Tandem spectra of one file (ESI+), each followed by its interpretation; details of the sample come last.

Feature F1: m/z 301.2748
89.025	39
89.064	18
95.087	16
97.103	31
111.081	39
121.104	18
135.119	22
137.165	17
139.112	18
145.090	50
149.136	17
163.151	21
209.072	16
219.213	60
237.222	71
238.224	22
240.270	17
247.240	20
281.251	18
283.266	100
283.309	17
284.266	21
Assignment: Tentative composition C18H37O3+. Some main peaks are unassigned, so the spectrum may be mixed. Elutes at 439 s.

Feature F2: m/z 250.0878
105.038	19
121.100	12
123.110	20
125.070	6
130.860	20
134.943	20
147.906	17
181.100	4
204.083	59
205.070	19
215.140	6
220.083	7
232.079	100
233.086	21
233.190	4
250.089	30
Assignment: Tentative composition C16H12NO2+. This scan alone may not settle the call. Elutes at 440 s.

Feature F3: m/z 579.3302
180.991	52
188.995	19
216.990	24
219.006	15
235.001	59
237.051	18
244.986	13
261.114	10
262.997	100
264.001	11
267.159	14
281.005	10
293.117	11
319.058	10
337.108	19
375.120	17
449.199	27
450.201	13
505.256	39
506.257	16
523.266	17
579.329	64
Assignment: Tentative composition C28H52O10P+. Elutes at 450 s.

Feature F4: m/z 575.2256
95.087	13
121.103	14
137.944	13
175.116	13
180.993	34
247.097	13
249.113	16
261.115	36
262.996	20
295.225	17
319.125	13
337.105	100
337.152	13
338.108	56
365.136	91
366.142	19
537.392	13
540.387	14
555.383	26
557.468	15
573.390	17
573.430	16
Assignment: Tentative composition C31H36NaO9+. This scan alone may not settle the call. Some main peaks are unassigned, so the spectrum may be mixed. Elutes at 458 s.

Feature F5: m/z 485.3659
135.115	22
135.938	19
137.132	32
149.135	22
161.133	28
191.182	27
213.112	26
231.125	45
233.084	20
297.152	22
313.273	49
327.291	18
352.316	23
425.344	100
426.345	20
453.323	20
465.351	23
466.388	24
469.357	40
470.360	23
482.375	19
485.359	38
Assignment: Losses from the precursor: C2H4O2 to 425.344. Small ions: 137.132 C10H17+. No confident formula. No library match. Elutes at 458 s.

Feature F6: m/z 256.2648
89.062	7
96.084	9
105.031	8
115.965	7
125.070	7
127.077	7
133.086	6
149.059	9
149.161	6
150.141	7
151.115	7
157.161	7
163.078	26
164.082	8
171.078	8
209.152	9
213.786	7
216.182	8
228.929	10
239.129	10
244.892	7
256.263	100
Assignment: Tentative composition C16H34NO+. This scan alone may not settle the call. Elutes at 479 s.

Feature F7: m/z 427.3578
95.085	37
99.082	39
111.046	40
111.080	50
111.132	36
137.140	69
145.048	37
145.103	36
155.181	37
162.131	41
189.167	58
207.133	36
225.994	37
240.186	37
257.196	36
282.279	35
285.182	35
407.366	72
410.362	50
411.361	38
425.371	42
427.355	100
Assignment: Tentative composition C29H47O2+. Some main peaks are unassigned, so the spectrum may be mixed. Elutes at 483 s.

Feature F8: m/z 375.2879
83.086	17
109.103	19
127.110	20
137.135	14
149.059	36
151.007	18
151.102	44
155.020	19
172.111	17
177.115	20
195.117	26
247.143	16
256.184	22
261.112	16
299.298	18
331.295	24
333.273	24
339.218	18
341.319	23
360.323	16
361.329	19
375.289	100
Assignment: Small ions: 172.111 C12H14N+, 83.086 C6H11+. No confident formula. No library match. Elutes at 485 s.

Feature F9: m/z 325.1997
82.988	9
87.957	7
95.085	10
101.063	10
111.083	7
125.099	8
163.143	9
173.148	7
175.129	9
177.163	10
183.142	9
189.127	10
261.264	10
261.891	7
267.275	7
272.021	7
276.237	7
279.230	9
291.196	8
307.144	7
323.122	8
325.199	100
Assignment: The ion is C16H30NaO5+. This scan alone may not settle the call. Elutes at 490 s.

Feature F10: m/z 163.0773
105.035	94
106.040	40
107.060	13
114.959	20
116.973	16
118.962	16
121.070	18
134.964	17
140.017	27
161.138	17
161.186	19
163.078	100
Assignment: No confident formula. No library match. Elutes at 495 s.

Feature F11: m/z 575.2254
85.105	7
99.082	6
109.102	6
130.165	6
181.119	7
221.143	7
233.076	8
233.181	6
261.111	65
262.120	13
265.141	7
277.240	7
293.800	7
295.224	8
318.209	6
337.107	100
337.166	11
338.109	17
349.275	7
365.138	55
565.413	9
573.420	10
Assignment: C31H36NaO9+; most likely C31H36O9 as [M+Na]+. No structure assigned. This scan alone may not settle the call. Estimated probability 0.71. Elutes at 508 s.
Annotated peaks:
- 181.119 = C9H18NaO2+
- 261.111 = C15H17O4+
- 262.120 = C15H18O4+•
- 337.107 = C20H17O5+
- 365.138 = C22H21O5+

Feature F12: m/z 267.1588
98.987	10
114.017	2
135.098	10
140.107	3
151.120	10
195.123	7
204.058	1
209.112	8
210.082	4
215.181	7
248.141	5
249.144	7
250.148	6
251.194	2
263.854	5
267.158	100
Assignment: Tentative composition C15H23O4+. This scan alone may not settle the call. Elutes at 516 s.

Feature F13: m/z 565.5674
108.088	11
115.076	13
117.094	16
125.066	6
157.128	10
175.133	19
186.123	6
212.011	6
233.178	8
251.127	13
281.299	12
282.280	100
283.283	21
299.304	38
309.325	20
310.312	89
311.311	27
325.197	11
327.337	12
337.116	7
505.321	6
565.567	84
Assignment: Tentative composition C36H73N2O2+. Elutes at 548 s.

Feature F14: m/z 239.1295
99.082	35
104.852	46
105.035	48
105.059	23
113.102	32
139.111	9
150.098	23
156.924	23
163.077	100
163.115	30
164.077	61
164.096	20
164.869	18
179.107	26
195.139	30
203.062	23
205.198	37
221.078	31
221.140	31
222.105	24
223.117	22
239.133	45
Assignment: Losses from the precursor: CO2 to 195.139, C2H4O2 to 179.107, C2H5NO2 to 164.096. No confident formula. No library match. Elutes at 565 s.

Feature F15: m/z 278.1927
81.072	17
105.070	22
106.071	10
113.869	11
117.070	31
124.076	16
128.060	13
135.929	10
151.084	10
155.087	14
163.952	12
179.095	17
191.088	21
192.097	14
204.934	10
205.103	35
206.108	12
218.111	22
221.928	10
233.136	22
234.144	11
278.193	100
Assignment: Small ions: 117.070 C9H9+, 105.070 C8H9+. No confident formula. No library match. Elutes at 578 s.

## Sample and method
Species: Homo sapiens
Mass spectrometer: maXis
Preparation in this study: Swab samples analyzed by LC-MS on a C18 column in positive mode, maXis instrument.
Sample metadata: method: C18 column, positive mode, maXis; material: skin swab, chest
Dataset: Surferbiome London
